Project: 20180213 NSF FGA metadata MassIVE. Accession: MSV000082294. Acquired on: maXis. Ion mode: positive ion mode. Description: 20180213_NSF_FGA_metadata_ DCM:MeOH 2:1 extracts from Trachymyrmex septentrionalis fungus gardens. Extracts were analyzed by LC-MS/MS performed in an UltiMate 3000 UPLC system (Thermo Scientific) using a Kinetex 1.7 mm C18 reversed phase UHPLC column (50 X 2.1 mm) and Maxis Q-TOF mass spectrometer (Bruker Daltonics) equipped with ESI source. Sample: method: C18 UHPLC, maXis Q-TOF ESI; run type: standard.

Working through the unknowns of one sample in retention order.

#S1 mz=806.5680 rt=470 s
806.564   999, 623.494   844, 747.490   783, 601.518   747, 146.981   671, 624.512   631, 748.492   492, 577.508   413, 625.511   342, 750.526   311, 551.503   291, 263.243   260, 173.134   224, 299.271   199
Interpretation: Likely the lipid PC 38:6 (C46H80NO8P, [M+H]+). Estimated probability 0.74.
Peak assignments: 806.564 precursor; 748.492 C42H71NO8P+; 747.490 C43H72O8P+; 601.518 C39H69O4+; 551.503 C35H67O4+; 299.271 C22H35+; 173.134 C13H17+

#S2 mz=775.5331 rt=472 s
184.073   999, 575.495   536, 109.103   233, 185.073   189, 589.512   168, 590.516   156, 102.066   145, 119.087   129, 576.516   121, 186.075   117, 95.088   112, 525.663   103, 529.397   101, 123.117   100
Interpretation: A weak lead: PS 35:2, C41H76NO10P, [M+H]+. The selected precursor is its M+1 isotope peak. Estimated probability 0.63.

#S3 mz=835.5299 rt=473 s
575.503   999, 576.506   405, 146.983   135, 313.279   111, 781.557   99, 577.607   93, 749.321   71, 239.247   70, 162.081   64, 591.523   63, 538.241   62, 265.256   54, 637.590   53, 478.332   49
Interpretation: Ion C43H80O13P+, likely [M+H]+ of C43H79O13P; structure open. Class: Glycerophospholipids. Estimated probability 0.84.
Peak assignments: 575.503 C37H67O4+; 146.983 C4H4O4P+

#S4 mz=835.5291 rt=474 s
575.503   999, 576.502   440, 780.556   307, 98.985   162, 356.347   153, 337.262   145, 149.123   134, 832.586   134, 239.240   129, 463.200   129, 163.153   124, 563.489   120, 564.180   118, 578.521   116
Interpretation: Tentative composition C43H80O13P+. Estimated probability 0.57.
Peak assignments: 575.503 C37H67O4+; 563.489 C32H67O7+; 98.985 H4O4P+

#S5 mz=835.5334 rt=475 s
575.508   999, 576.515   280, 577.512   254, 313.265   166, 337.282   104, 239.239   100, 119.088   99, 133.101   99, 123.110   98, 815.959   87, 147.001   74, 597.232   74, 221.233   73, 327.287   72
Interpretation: Tentative composition C43H80O13P+.

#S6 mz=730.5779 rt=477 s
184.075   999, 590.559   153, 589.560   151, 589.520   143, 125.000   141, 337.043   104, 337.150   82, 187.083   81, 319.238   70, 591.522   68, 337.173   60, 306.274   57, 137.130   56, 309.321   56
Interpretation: Tentative composition C41H81NO7P+. This scan alone may not settle the call. Estimated probability 0.80.
Peak assignments: 590.559 C35H77NO3P+; 589.520 C38H69O4+; 319.238 C17H36O3P+; 184.075 C12H10NO+; 125.000 C2H6O4P+

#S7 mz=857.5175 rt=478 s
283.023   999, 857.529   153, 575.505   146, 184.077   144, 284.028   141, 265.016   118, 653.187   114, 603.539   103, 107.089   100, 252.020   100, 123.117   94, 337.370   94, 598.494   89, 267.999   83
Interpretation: Tentative composition C43H79NaO13P+. Estimated probability 0.57.
Peak assignments: 575.505 C37H67O4+; 123.117 C9H15+

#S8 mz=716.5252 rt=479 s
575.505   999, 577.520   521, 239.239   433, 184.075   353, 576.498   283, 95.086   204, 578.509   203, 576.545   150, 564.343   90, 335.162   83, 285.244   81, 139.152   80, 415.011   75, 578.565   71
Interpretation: Tentative composition C39H75NO8P+. Class: Glycerophospholipids. Estimated probability 0.81.
Peak assignments: 577.520 C37H69O4+; 576.498 C36H66NO4+; 575.505 C37H67O4+; 184.075 C12H10NO+; 95.086 C7H11+

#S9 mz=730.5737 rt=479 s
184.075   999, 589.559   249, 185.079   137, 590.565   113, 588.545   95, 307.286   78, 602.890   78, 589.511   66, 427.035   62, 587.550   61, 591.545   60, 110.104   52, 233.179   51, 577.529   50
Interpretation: Tentative composition C41H81NO7P+. Class: Glycerophospholipids. Estimated probability 0.81.
Peak assignments: 591.545 C35H76O4P+; 588.545 C35H75NO3P+; 587.550 C36H76O3P+; 577.529 C34H74O4P+; 184.075 C12H10NO+

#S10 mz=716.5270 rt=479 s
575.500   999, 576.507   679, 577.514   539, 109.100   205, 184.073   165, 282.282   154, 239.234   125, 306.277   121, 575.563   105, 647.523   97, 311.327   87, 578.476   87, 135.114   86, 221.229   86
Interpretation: Composition C39H75NO8P+; not identified further. Class: Glycerophospholipids. This scan alone may not settle the call. Estimated probability 0.96.
Peak assignments: 578.476 C35H64NO5+; 576.507 C33H71NO4P+; 575.500 C37H67O4+; 306.277 C20H36NO+; 184.073 C5H15NO4P+; 109.100 C8H13+

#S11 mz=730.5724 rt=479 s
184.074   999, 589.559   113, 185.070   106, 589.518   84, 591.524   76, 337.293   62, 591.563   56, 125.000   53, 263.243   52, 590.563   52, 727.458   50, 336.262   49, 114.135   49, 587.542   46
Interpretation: Tentative composition C41H81NO7P+. Estimated probability 0.81.
Peak assignments: 589.559 C39H73O3+; 589.518 C38H69O4+; 587.542 C39H71O3+; 125.000 C2H6O4P+

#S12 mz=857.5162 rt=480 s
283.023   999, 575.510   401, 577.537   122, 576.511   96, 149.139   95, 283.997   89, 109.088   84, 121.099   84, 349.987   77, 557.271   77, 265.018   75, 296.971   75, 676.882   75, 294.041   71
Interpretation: Ion C43H79NaO13P+, likely [M+Na]+ of C43H79O13P; structure open. Estimated probability 0.74.
Peak assignments: 577.537 C41H69O+

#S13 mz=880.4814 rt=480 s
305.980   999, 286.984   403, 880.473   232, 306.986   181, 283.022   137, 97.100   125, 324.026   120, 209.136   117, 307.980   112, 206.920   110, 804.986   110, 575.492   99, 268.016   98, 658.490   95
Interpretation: Fragments with one fitting formula: 97.100 C7H13+.

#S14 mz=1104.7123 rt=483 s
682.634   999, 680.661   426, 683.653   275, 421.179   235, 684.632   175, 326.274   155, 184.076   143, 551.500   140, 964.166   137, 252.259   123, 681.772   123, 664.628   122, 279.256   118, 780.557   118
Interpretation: Tentative composition C54H107NO19P+. This scan alone may not settle the call. Estimated probability 0.70.
Peak assignments: 683.653 C43H87O5+; 682.634 C42H84NO5+; 184.076 C12H10NO+
Structure candidates for C54H106NO19P [M+H]+, most likely first: 20% MIPC-D (C24), CCCCCCCCCCCCCCCCCCCCCC(O)C(O)C(=O)NC(COP(=O)(O)OC1C(O)C(O)C(O)C(O)C1OC1OC(CO)C(O)C(O)C1O)C(O)C(O)CCCCCCCCCCCCCC; 80% something else

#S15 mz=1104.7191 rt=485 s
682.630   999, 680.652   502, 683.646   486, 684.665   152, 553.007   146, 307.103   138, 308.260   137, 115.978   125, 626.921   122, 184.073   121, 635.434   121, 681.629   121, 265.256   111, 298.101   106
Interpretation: Tentative composition C54H107NO19P+. This scan alone may not settle the call. Estimated probability 0.70.
Peak assignments: 684.665 C46H86NO2+; 683.646 C43H88O3P+; 681.629 C43H86O3P+; 680.652 C43H86NO4+; 635.434 C33H63O11+; 308.260 C19H34NO2+; 307.103 C12H19O9+; 184.073 C5H15NO4P+
Structure candidates for C54H106NO19P [M+H]+, most likely first: 20% MIPC-D (C24), CCCCCCCCCCCCCCCCCCCCCC(O)C(O)C(=O)NC(COP(=O)(O)OC1C(O)C(O)C(O)C(O)C1OC1OC(CO)C(O)C(O)C1O)C(O)C(O)CCCCCCCCCCCCCC; 80% something else

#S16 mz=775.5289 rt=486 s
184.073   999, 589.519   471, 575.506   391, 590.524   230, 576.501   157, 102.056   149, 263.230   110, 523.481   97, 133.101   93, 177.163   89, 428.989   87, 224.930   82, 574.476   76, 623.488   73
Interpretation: Fragments with one fitting formula: 133.101 C10H13+, 102.056 C4H8NO2+.

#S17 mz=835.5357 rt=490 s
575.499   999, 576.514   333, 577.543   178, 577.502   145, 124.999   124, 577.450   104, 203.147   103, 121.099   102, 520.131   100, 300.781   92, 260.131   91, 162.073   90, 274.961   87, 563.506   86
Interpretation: Tentative composition C43H80O13P+. Estimated probability 0.68.
Peak assignments: 577.502 C33H69O7+; 575.499 C37H67O4+; 563.506 C36H67O4+; 124.999 C2H6O4P+

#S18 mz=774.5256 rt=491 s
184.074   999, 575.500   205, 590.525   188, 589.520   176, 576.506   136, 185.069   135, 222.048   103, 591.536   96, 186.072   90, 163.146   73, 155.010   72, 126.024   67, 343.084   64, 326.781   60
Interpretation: Likely the lipid PS 35:2 (C41H76NO10P, [M+H]+). Estimated probability 0.74.
Peak assignments: 591.536 C38H71O4+; 590.525 C34H73NO4P+; 589.520 C38H69O4+; 576.506 C33H71NO4P+; 575.500 C37H67O4+; 163.146 C12H19+; 155.010 C3H8O5P+

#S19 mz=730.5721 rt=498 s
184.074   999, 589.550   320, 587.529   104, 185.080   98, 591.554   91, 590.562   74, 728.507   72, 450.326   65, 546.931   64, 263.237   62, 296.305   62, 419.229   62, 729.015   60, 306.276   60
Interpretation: Tentative composition C41H81NO7P+. Class: Glycerophospholipids. Estimated probability 0.80.
Peak assignments: 590.562 C35H77NO3P+; 589.550 C39H73O3+; 306.276 C20H36NO+; 263.237 C18H31O+

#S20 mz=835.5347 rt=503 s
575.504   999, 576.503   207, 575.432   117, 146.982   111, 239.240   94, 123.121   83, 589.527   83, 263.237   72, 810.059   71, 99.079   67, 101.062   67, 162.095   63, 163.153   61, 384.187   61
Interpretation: Ion C43H80O13P+, likely [M+H]+ of C43H79O13P; structure open. Class: Glycerophospholipids. Estimated probability 0.74.
Peak assignments: 589.527 C35H74O4P+; 575.504 C37H67O4+; 575.432 C35H59O6+; 263.237 C18H31O+; 99.079 C6H11O+

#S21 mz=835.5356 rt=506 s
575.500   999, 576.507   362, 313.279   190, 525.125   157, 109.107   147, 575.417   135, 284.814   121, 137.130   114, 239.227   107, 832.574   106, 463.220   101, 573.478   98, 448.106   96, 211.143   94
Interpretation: Ion C43H80O13P+, likely [M+H]+ of C43H79O13P; structure open. Estimated probability 0.74.
Peak assignments: 575.500 C37H67O4+; 575.417 C31H59O9+

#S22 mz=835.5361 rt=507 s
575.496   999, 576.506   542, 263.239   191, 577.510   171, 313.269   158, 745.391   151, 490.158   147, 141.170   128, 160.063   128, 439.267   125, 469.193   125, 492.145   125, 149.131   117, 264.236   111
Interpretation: Tentative composition C43H80O13P+. Estimated probability 0.57.
Peak assignments: 439.267 C24H39O7+

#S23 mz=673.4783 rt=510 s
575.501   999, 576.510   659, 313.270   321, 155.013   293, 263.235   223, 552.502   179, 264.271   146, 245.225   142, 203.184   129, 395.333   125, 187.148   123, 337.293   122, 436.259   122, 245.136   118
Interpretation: Ion C37H70O8P+, likely [M+H]+ of C37H69O8P; structure open. Class: Glycerophospholipids. Estimated probability 0.93.
Peak assignments: 575.501 C37H67O4+; 263.235 C18H31O+; 245.225 C18H29+; 245.136 C12H21O5+; 187.148 C14H19+

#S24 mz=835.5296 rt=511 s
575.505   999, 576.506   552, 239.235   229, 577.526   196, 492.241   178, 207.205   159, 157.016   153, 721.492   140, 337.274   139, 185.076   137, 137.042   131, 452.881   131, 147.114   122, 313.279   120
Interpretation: Ion C43H80O13P+, likely [M+H]+ of C43H79O13P; structure open. Class: Glycerophospholipids. Estimated probability 0.74.
Peak assignments: 721.492 C41H69O10+; 577.526 C34H74O4P+; 575.505 C37H67O4+; 337.274 C21H37O3+; 239.235 C16H31O+

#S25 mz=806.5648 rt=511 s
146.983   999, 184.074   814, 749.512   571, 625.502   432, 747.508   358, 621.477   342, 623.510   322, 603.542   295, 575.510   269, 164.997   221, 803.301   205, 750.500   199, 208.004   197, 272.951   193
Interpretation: Tentative composition C46H81NO8P+. Estimated probability 0.57.
Peak assignments: 750.500 C42H73NO8P+; 749.512 C43H74O8P+; 146.983 C4H4O4P+

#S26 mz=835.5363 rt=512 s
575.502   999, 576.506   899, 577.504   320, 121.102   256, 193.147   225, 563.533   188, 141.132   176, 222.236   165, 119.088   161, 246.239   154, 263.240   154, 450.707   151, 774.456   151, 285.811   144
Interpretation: Ion C43H80O13P+, likely [M+H]+ of C43H79O13P; structure open. Class: Glycerophospholipids. Estimated probability 0.74.
Peak assignments: 575.502 C37H67O4+; 121.102 C9H13+

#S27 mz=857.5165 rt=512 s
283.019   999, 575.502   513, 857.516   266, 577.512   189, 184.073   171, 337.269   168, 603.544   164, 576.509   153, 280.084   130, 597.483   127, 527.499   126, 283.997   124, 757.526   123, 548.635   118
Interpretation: Tentative composition C43H79NaO13P+. Estimated probability 0.57.
Peak assignments: 857.516 precursor; 527.499 C33H67O4+; 337.269 C19H38NaO3+

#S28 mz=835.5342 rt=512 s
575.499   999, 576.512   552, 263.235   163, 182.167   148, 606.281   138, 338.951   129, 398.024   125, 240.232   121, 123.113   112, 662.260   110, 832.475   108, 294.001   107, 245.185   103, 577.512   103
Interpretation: Ion C43H80O13P+, likely [M+H]+ of C43H79O13P; structure open. Class: Glycerophospholipids. Estimated probability 0.74.
Peak assignments: 263.235 C18H31O+

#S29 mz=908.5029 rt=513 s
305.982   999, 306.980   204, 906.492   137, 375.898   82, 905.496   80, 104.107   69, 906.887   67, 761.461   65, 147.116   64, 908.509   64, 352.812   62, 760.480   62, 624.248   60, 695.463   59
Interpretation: Fragments with one fitting formula: 147.116 C11H15+, 104.107 C5H14NO+.
